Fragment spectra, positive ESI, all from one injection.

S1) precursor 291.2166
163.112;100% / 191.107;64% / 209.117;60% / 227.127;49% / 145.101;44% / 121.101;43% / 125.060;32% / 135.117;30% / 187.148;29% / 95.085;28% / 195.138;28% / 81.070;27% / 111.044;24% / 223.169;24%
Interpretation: By mass alone: 81.070 C6H9+. Retention time: 6.3 min.

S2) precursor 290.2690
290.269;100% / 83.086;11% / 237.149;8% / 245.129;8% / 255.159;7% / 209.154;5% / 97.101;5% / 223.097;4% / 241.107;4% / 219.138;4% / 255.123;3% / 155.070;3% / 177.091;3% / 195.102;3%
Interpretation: By mass alone: 83.086 C6H11+. Retention time: 6.3 min.

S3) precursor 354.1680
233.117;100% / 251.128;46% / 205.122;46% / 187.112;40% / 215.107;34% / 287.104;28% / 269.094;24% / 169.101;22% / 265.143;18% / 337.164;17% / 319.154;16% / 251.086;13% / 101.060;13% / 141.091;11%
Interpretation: Ranked ion formulas (unconfirmed): C14H29NO7P+, score 0.29. By mass alone: 169.101 C13H13+, 141.091 C8H13O2+, 101.060 C5H9O2+. Retention time: 6.4 min.

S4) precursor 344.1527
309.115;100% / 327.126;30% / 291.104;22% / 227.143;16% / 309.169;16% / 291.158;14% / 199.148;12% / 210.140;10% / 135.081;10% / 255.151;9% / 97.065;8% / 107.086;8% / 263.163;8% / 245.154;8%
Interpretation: Ranked ion formulas (unconfirmed): C19H23ClN3O+, score 0.32. Losses from the precursor: NH3 to 327.126, H2O + NH3 to 309.115. By mass alone: 135.081 C9H11O+, 107.086 C8H11+, 97.065 C6H9O+. Retention time: 6.7 min.

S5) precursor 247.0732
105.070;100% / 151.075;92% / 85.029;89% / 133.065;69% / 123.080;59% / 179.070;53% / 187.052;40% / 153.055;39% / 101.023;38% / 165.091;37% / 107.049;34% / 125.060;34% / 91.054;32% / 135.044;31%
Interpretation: Ranked ion formulas (unconfirmed): C11H16ClO4+, score 0.17. Losses from the precursor: C2H4O2 to 187.052. By mass alone: 165.091 C10H13O2+, 153.055 C8H9O3+, 151.075 C9H11O2+, 125.060 C7H9O2+, 123.080 C8H11O+, 107.049 C7H7O+, 105.070 C8H9+, 101.023 C4H5O3+, 91.054 C7H7+, 85.029 C4H5O2+. Retention time: 6.2 min.

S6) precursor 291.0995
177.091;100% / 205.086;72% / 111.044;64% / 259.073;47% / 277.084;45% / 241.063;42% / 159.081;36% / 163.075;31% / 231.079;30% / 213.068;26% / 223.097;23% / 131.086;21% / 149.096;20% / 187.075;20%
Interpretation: Likely calcium adduct ion: CaC10H21NO6+. Estimated probability 0.51. Retention time: 6.8 min.

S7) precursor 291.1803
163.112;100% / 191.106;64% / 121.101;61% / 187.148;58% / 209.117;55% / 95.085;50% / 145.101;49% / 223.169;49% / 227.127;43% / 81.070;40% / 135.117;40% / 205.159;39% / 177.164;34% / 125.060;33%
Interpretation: Ion formula probably C14H27O6+. Estimated probability 0.77. Retention time: 6.3 min.
Peak formulas, by exact mass: 81.070 C6H9+; 95.085 C7H11+; 125.060 C7H9O2+; 135.117 C10H15+; 145.101 C11H13+; 163.112 C11H15O+; 177.164 C13H21+; 191.106 C12H15O2+; 209.117 C12H17O3+; 227.127 C12H19O4+

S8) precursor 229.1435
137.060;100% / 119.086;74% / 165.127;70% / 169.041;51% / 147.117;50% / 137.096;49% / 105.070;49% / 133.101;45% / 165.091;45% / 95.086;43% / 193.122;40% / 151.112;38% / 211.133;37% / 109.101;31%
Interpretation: The ion is C12H21O4+. Estimated probability 1.00. Retention time: 6.5 min.
Peak formulas, by exact mass: 95.086 C7H11+; 105.070 C8H9+; 109.101 C8H13+; 119.086 C9H11+; 133.101 C10H13+; 137.096 C9H13O+; 147.117 C11H15+; 151.112 C10H15O+; 165.091 C10H13O2+; 165.127 C11H17O+; 193.122 C12H17O2+; 211.133 C12H19O3+

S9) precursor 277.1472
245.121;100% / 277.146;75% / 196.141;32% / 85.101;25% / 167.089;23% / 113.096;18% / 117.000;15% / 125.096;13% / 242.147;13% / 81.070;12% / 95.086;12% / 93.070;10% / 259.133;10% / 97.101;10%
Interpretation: Losses from the precursor: CH4O to 245.121. By mass alone: 125.096 C8H13O+, 113.096 C7H13O+, 97.101 C7H13+, 95.086 C7H11+, 93.070 C7H9+, 85.101 C6H13+, 81.070 C6H9+. Retention time: 6.6 min.

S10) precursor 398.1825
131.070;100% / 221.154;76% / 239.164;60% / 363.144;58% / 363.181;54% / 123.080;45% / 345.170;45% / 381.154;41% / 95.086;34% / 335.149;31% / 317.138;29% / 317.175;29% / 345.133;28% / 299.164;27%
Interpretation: Likely formula C19H24O8 ([M+NH4]+, ion C19H28NO8+). A better scan would help confirm this. Estimated probability 0.71. Retention time: 6.2 min.
Peak formulas, by exact mass: 95.086 C7H11+; 123.080 C8H11O+; 131.070 C6H11O3+; 221.154 C14H21O2+; 239.164 C14H23O3+; 317.138 C18H21O5+; 335.149 C18H23O6+; 345.133 C19H21O6+; 363.144 C19H23O7+; 381.154 C19H25O8+

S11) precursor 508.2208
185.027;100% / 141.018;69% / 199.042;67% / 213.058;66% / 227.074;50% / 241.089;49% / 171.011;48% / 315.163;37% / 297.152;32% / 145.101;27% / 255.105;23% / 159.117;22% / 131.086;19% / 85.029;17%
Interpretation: Ranked ion formulas (unconfirmed): C22H38NO10S+, score 0.53. If C22H38NO10S+: peaks explained: 315.163 C16H27O4S+, 297.152 C16H25O3S+, 255.105 C13H19O3S+, 241.089 C12H17O3S+, 227.074 C11H15O3S+, 213.058 C10H13O3S+, 199.042 C9H11O3S+, 185.027 C8H9O3S+, 171.011 C7H7O3S+, 159.117 C12H15+, 145.101 C11H13+, 141.018 C6H5O4+, 131.086 C10H11+, 85.029 C4H5O2+. Retention time: 6.7 min.

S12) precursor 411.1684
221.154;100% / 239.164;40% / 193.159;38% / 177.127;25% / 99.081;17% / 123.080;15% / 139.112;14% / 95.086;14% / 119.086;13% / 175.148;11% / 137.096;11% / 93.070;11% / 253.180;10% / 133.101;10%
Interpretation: Ranked ion formulas (unconfirmed): C17H31O9S+, score 0.86. If right, neutral C17H30O9S, [M+H]+. If C17H31O9S+: fragment formulas: 253.180 C15H25O3+, 239.164 C14H23O3+, 221.154 C14H21O2+, 193.159 C13H21O+, 177.127 C12H17O+, 175.148 C13H19+, 139.112 C9H15O+, 137.096 C9H13O+, 133.101 C10H13+, 123.080 C8H11O+, 119.086 C9H11+, 99.081 C6H11O+, 95.086 C7H11+, 93.070 C7H9+. Retention time: 6.5 min.

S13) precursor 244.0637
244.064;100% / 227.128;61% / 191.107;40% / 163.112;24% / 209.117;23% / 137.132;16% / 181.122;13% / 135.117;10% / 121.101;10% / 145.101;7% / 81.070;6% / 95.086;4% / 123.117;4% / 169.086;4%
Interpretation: By mass alone: 169.086 C9H13O3+, 95.086 C7H11+, 81.070 C6H9+. Retention time: 6.3 min.

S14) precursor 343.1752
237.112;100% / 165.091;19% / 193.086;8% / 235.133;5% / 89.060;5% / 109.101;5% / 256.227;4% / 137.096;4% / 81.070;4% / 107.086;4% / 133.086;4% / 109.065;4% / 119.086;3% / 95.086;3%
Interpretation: Likely formula C17H26O7 ([M+H]+, ion C17H27O7+). Estimated probability 0.81. Retention time: 6.2 min.
Peak formulas, by exact mass: 89.060 C4H9O2+; 109.101 C8H13+; 137.096 C9H13O+; 165.091 C10H13O2+; 193.086 C11H13O3+; 235.133 C14H19O3+; 237.112 C13H17O4+

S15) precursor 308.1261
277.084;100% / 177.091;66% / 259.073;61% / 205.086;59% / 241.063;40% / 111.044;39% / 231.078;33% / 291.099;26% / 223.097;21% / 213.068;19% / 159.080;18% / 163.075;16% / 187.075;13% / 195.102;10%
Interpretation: Losses from the precursor: NH3 to 291.099, CH5N to 277.084. By mass alone: 111.044 C6H7O2+. Retention time: 6.8 min.

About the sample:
Source given for the study: environmental samples
Acquired on: Q Exactive
Study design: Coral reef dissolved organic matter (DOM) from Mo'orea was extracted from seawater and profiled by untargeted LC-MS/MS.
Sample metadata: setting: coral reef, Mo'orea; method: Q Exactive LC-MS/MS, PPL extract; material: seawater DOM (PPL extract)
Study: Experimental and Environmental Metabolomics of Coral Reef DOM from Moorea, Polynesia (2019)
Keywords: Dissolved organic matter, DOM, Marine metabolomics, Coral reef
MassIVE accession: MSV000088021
